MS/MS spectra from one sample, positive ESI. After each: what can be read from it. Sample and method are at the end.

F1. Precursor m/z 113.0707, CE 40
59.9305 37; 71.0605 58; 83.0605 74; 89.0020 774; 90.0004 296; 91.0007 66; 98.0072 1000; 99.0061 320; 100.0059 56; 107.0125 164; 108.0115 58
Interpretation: Tentative composition C5H9N2O+. This spectrum alone may not be enough to confirm it. Some main peaks are unassigned, so the spectrum may be mixed. The spectrum may be mixed. RT 900 s.

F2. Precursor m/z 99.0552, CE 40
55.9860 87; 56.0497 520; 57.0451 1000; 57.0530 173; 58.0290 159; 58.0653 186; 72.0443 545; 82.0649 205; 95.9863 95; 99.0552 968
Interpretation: Tentative composition C4H7N2O+. The spectrum may be mixed. RT 902 s.
Assigned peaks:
m/z 56.0497 C3H6N+
m/z 57.0451 C2H5N2+
m/z 58.0290 C2H4NO+
m/z 72.0443 C3H6NO+
m/z 99.0552 precursor

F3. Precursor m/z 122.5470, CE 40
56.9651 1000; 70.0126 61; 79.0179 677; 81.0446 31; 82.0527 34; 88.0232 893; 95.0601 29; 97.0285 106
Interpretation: No formula scored well. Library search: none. The spectrum may be mixed. RT 903 s.

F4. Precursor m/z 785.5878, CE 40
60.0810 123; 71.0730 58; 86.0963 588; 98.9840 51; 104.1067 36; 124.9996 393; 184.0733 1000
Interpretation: No formula scored well. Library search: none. RT 905 s.

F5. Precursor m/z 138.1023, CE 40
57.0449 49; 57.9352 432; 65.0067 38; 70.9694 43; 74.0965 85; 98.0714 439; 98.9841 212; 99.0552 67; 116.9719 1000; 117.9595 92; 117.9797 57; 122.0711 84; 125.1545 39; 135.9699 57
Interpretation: Tentative composition C7H12N3+. This spectrum alone may not be enough to confirm it. Some main peaks are unassigned, so the spectrum may be mixed. RT 907 s.

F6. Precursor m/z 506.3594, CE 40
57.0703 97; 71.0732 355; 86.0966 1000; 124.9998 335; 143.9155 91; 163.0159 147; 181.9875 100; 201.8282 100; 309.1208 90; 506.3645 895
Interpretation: Candidate ion formulas, none certain: C26H53NO6P+ (score 0.85, explains 70%). If right, neutral C26H52NO6P, [M+H]+. If C26H53NO6P+: fragment formulas: 163.0159 C5H8O4P+, 124.9998 C2H6O4P+, 86.0966 C5H12N+, 57.0703 C4H9+. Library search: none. RT 909 s.

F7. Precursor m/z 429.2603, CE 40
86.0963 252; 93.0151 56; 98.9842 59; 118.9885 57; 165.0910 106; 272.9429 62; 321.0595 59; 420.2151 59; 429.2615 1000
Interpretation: No formula scored well. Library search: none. RT 915 s.

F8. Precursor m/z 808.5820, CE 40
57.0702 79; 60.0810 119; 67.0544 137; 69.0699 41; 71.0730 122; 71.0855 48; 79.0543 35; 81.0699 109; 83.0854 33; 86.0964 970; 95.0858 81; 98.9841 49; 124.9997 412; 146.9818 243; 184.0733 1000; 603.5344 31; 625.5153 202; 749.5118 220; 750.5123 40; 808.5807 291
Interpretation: Tentative composition C44H84NNaO8P+. Class: Glycerophospholipids. RT 926 s.
Assigned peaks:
m/z 57.0702 C4H9+
m/z 60.0810 C3H10N+
m/z 67.0544 C5H7+
m/z 69.0699 C5H9+
m/z 71.0855 C5H11+
m/z 81.0699 C6H9+
m/z 86.0964 C5H12N+
m/z 95.0858 C7H11+
m/z 146.9818 C2H5NaO4P+
m/z 808.5807 precursor

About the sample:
Organism: Canis lupus familiaris
Mass spectrometer: Thermo Q Exactive Orbitrap
Material: serum
Sample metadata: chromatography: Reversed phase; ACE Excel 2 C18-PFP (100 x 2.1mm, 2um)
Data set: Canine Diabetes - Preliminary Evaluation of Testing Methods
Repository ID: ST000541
